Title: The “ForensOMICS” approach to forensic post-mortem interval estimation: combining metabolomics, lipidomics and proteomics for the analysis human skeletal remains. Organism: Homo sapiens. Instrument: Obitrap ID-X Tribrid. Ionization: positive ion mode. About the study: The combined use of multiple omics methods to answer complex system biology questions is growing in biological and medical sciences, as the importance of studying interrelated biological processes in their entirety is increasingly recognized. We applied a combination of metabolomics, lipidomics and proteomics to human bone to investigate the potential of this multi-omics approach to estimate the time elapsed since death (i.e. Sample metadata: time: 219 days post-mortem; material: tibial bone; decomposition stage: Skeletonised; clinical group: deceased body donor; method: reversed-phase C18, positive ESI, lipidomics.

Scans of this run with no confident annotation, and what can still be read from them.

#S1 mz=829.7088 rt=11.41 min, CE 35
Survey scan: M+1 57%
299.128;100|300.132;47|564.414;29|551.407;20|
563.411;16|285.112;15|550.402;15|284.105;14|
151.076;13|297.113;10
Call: Ion formula probably C56H93O4+. Confidence 0.56.
Peak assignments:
151.076 C9H11O2+
284.105 C17H16O4+•
285.112 C17H17O4+
297.113 C18H17O4+
299.128 C18H19O4+
550.402 C36H54O4+•
563.411 C37H55O4+

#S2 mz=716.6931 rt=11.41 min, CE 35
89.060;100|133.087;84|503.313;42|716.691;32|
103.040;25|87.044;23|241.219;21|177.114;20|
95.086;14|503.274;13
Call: A weak lead: Cer 45:0;O2, C45H91NO3, [M+Na]+. Another ion of the same compound would help confirm this. Confidence 0.53. The spectrum may be mixed.
Peak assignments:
87.044 C4H7O2+
95.086 C7H11+
103.040 C4H7O3+
716.691 C45H91NNaO3+ precursor

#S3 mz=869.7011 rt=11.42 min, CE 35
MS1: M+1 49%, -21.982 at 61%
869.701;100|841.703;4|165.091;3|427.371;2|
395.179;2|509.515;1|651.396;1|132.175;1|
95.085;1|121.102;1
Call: Neutral losses: CO to 841.703. Fragments with one fitting formula: 121.102 C9H13+, 95.085 C7H11+.

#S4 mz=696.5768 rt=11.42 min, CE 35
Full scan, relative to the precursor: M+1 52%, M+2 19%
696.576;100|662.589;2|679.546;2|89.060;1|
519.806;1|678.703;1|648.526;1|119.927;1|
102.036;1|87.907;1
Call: Likely inorganic or metal-containing ion. Confidence 0.65.

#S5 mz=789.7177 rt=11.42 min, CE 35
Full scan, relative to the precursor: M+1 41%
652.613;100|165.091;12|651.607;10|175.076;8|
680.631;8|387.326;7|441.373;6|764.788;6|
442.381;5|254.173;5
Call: Ion formula probably C50H94NO5+. The selected precursor is its M+1 isotope peak.

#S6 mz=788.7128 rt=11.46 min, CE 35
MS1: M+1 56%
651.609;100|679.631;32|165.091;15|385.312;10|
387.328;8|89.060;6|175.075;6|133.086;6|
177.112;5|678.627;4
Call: Ion formula probably C50H94NO5+. A better scan would help confirm this. Some main peaks are unassigned, so the spectrum may be mixed.

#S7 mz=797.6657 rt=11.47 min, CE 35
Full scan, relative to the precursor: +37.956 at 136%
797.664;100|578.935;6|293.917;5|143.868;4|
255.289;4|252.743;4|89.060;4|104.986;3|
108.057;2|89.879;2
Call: The ion is C49H90NaO6+. A better scan would help confirm this.

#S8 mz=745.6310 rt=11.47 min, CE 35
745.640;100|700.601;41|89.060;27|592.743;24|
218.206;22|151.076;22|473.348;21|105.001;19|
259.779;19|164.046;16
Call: Fragments with one fitting formula: 151.076 C9H11O2+, 89.060 C4H9O2+. Possible markers: 89.060 (polyethylene glycol unit).
